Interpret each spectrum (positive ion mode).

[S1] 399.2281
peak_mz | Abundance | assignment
399.2258 | 0.76 | precursor
397.2012 | 0.11 | 
397.1764 | 0.10 | 
382.2054 | 0.09 | 
379.2990 | 0.12 | 
310.0942 | 0.08 | 
294.1889 | 0.27 | 
293.1860 | 1.00 | C16H25N2O3+
275.1710 | 0.15 | 
274.1461 | 0.59 | 
180.1019 | 0.09 | C10H14NO2+
172.1064 | 0.08 | 
169.1021 | 0.16 | 
168.1012 | 0.90 | C9H14NO2+
166.0899 | 0.10 | 
150.0912 | 0.16 | C9H12NO+
121.0724 | 0.09 | 
107.0486 | 0.34 | C7H7O+
What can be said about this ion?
Likely formula C23H30N2O4 ([M+H]+, ion C23H31N2O4+). Observed at 4.0 min.

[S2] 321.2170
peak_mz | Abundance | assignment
321.2180 | 0.52 | precursor
319.2083 | 0.10 | 
319.1042 | 0.08 | 
309.7198 | 0.08 | 
303.2101 | 0.11 | 
262.1973 | 0.08 | 
261.1965 | 0.11 | C16H25N2O+ (loss of C2H4O2)
197.1330 | 0.07 | C15H17+
196.1334 | 1.00 | C11H18NO2+
196.1090 | 0.08 | 
195.1208 | 0.09 | 
194.1182 | 0.13 | 
179.1064 | 0.10 | C11H15O2+
178.1216 | 0.18 | C11H16NO+
160.1085 | 0.10 | 
136.1117 | 0.66 | C9H14N+
122.0950 | 0.07 | C8H12N+
93.0708 | 0.07 | 
Best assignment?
Likely formula C18H28N2O3 ([M+H]+, ion C18H29N2O3+). Observed at 4.0 min.

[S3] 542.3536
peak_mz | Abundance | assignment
542.3477 | 0.42 | precursor
507.3162 | 0.15 | C25H47O10+ (loss of H2O + NH3)
487.3492 | 0.07 | 
298.1673 | 0.17 | 
272.1490 | 0.07 | C13H22NO5+
229.1426 | 0.07 | C12H21O4+
211.1253 | 0.08 | 
203.1156 | 0.07 | 
200.1357 | 0.11 | 
199.1329 | 1.00 | C11H19O3+
180.1037 | 0.08 | 
177.1103 | 0.09 | 
168.1031 | 0.07 | 
133.0860 | 0.25 | C6H13O3+
115.0763 | 0.07 | 
89.0590 | 0.07 | C4H9O2+
87.0438 | 0.07 | C4H7O2+
83.0497 | 0.10 | C5H7O+
Identity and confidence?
Tentative composition C25H52NO11+. A better scan would help confirm this. Observed at 4.0 min.

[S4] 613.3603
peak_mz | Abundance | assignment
613.3603 | 0.22 | precursor
611.3481 | 0.15 | 
611.2944 | 0.02 | 
610.3423 | 0.06 | 
593.3509 | 0.03 | 
468.2523 | 0.02 | 
344.1700 | 0.02 | 
306.1891 | 0.13 | 
305.1854 | 0.53 | C17H25N2O3+
304.1726 | 0.03 | 
303.1693 | 0.05 | C17H23N2O3+
254.1438 | 0.02 | 
221.1396 | 0.02 | 
182.1095 | 0.03 | 
181.1065 | 0.09 | 
180.1016 | 1.00 | C10H14NO2+
138.0933 | 0.02 | 
120.0789 | 0.03 | 
Best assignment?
Tentative composition C33H49N4O7+. Observed at 4.0 min.

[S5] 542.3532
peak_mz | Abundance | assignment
542.3549 | 0.57 | precursor
540.3365 | 0.07 | 
540.2802 | 0.08 | 
539.2412 | 0.07 | 
508.3191 | 0.10 | 
507.3135 | 0.15 | C25H47O10+ (loss of H2O + NH3)
298.1660 | 0.12 | 
283.1472 | 0.07 | C22H19+
272.1484 | 0.09 | C13H22NO5+
221.1323 | 0.07 | C17H17+
200.1352 | 0.22 | 
199.1331 | 1.00 | C11H19O3+
180.1022 | 0.19 | C10H14NO2+
168.0998 | 0.07 | 
146.0952 | 0.09 | 
133.0900 | 0.19 | 
109.1007 | 0.08 | C8H13+
89.0593 | 0.18 | C4H9O2+
Best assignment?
Tentative composition C25H52NO11+. A better scan would help confirm this. Observed at 4.0 min.

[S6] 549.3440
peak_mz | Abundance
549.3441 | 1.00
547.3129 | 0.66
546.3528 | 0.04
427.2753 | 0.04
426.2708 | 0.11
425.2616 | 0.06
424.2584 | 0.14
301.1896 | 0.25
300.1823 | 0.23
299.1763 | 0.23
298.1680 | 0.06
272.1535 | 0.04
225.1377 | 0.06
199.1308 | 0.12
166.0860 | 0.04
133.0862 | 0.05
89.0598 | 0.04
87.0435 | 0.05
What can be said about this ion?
Tentative composition C32H45N4O4+. A better scan would help confirm this. Observed at 4.1 min.

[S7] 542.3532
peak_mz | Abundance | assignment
542.3551 | 0.66 | precursor
540.2502 | 0.11 | 
540.1864 | 0.07 | 
539.3206 | 0.07 | 
508.3249 | 0.11 | 
507.3116 | 0.33 | C25H47O10+ (loss of H2O + NH3)
331.2065 | 0.09 | 
305.1826 | 0.09 | 
297.1624 | 0.12 | C23H21+
239.1516 | 0.09 | 
200.1370 | 0.25 | 
199.1324 | 1.00 | C11H19O3+
180.1006 | 0.10 | C10H14NO2+
177.1181 | 0.17 | 
133.0869 | 0.08 | 
126.0927 | 0.07 | 
124.0791 | 0.15 | 
87.0454 | 0.12 | 
Annotation?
Tentative composition C25H52NO11+. A better scan would help confirm this. Observed at 4.1 min.

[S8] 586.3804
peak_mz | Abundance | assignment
586.3775 | 0.61 | precursor
584.3427 | 0.07 | 
584.2800 | 0.07 | 
583.2363 | 0.07 | 
569.3503 | 0.06 | C27H53O12+ (loss of NH3)
552.3442 | 0.07 | 
551.3438 | 0.12 | C27H51O11+ (loss of H2O + NH3)
466.2281 | 0.12 | 
465.2239 | 0.06 | 
464.2271 | 0.07 | 
243.1584 | 0.06 | C13H23O4+
229.1442 | 0.08 | 
221.1394 | 0.09 | 
213.1242 | 0.06 | 
199.1317 | 1.00 | C11H19O3+
180.1018 | 0.19 | C10H14NO2+
133.0872 | 0.06 | 
89.0580 | 0.12 | 
Which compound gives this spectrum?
Likely formula C27H52O12 ([M+NH4]+, ion C27H56NO12+). A better scan would help confirm this. Observed at 4.1 min.

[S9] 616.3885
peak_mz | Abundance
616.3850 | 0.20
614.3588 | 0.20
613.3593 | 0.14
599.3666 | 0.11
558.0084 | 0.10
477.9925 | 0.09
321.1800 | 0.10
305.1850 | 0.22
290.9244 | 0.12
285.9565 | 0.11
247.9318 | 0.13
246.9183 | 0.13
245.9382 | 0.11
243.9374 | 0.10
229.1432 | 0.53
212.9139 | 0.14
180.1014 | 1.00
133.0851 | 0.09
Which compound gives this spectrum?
Tentative composition C28H58NO13+. A better scan would help confirm this. Observed at 4.1 min.

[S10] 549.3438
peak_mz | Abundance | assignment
549.3428 | 1.00 | precursor
547.3088 | 0.09 | 
427.2738 | 0.02 | 
426.2725 | 0.07 | C25H36N3O3+
425.2662 | 0.11 | C27H37O4+
424.2599 | 0.09 | 
302.1909 | 0.03 | 
301.1870 | 0.15 | 
300.1821 | 0.48 | C18H24N2O2+•
299.1749 | 0.37 | C18H23N2O2+
285.1548 | 0.02 | 
271.1439 | 0.03 | C16H19N2O2+
241.1693 | 0.03 | C16H21N2+
227.1541 | 0.03 | C15H19N2+
226.1442 | 0.02 | C12H20NO3+
225.1395 | 0.03 | 
199.1314 | 0.05 | C11H19O3+
198.1134 | 0.01 | 
Which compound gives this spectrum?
Likely formula C32H44N4O4 ([M+H]+, ion C32H45N4O4+). Likely class: Tetrapyrroles and derivatives. A better scan would help confirm this. Observed at 4.1 min.

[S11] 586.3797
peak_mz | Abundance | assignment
586.3832 | 0.48 | precursor
552.3470 | 0.13 | 
551.3492 | 0.14 | 
466.2337 | 0.16 | 
465.2314 | 0.06 | 
464.2208 | 0.18 | 
464.1423 | 0.07 | 
331.2110 | 0.06 | 
299.1420 | 0.12 | C22H19O+
297.1210 | 0.06 | 
294.1006 | 0.07 | 
200.1366 | 0.10 | 
200.1141 | 0.05 | 
199.1319 | 1.00 | C11H19O3+
180.0999 | 0.12 | 
177.1143 | 0.06 | 
133.0847 | 0.07 | C6H13O3+
89.0605 | 0.12 | 
What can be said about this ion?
Likely formula C27H52O12 ([M+NH4]+, ion C27H56NO12+). A better scan would help confirm this. Observed at 4.1 min.

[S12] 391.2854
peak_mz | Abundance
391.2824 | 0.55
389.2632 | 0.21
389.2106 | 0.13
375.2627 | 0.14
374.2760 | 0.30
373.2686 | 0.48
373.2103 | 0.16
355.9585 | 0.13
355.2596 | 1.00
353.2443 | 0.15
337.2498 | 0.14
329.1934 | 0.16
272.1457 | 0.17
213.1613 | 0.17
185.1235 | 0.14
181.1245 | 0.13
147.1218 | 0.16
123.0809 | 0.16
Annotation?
Ion formula C24H39O4+; adduct and structure open. A better scan would help confirm this. Some main peaks are unassigned, so the spectrum may be mixed. Observed at 4.1 min.

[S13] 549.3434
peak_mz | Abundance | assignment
549.3438 | 1.00 | precursor
547.3226 | 0.04 | 
547.2780 | 0.02 | 
426.2711 | 0.05 | C25H36N3O3+
425.2651 | 0.08 | C27H37O4+
424.2583 | 0.08 | C25H34N3O3+
302.1917 | 0.02 | 
301.1874 | 0.13 | 
300.1822 | 0.49 | C18H24N2O2+•
299.1752 | 0.38 | C18H23N2O2+
285.1580 | 0.02 | 
271.1414 | 0.03 | C16H19N2O2+
241.1695 | 0.04 | C16H21N2+
240.1580 | 0.02 | 
227.1535 | 0.03 | C15H19N2+
225.1381 | 0.03 | C15H17N2+
199.1320 | 0.04 | C11H19O3+
180.1038 | 0.01 | 
Which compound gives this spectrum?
Likely formula C32H44N4O4 ([M+H]+, ion C32H45N4O4+). Likely class: Tetrapyrroles and derivatives. A better scan would help confirm this. Observed at 4.1 min.

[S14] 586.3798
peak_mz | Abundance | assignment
586.3785 | 0.45 | precursor
551.3410 | 0.25 | C27H51O11+ (loss of H2O + NH3)
466.2403 | 0.19 | 
465.2249 | 0.12 | 
464.2236 | 0.19 | 
434.1691 | 0.07 | 
392.1986 | 0.08 | 
333.1836 | 0.10 | 
332.1762 | 0.07 | 
299.1381 | 0.33 | 
297.1240 | 0.14 | 
221.1528 | 0.08 | C14H21O2+
199.1316 | 1.00 | C11H19O3+
180.1003 | 0.14 | C10H14NO2+
155.1010 | 0.07 | 
133.0842 | 0.16 | 
109.0987 | 0.08 | 
89.0591 | 0.13 | C4H9O2+
Annotation?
Likely formula C27H52O12 ([M+NH4]+, ion C27H56NO12+). A better scan would help confirm this. Observed at 4.1 min.

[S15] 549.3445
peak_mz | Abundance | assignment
549.3441 | 1.00 | precursor
547.3196 | 0.02 | 
426.2724 | 0.06 | C25H36N3O3+
425.2662 | 0.10 | C27H37O4+
424.2597 | 0.08 | 
302.1918 | 0.02 | 
301.1868 | 0.13 | 
300.1824 | 0.46 | C18H24N2O2+•
299.1747 | 0.37 | C18H23N2O2+
285.1595 | 0.02 | C17H21N2O2+
271.1425 | 0.02 | C16H19N2O2+
241.1669 | 0.02 | 
240.1622 | 0.01 | 
227.1535 | 0.03 | C15H19N2+
226.1464 | 0.02 | 
225.1376 | 0.02 | C15H17N2+
199.1326 | 0.03 | C11H19O3+
164.0698 | 0.01 | 
Annotation?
Likely formula C32H44N4O4 ([M+H]+, ion C32H45N4O4+). Likely class: Tetrapyrroles and derivatives. A better scan would help confirm this. Observed at 4.1 min.

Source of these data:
Organism or sample type: Homo sapiens
MS platform: maXis
Study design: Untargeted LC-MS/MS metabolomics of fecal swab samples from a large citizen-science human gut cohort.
Material: feces
Clinical group: healthy
Extract: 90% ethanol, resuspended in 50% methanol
Study: AmericanGut3K dataset
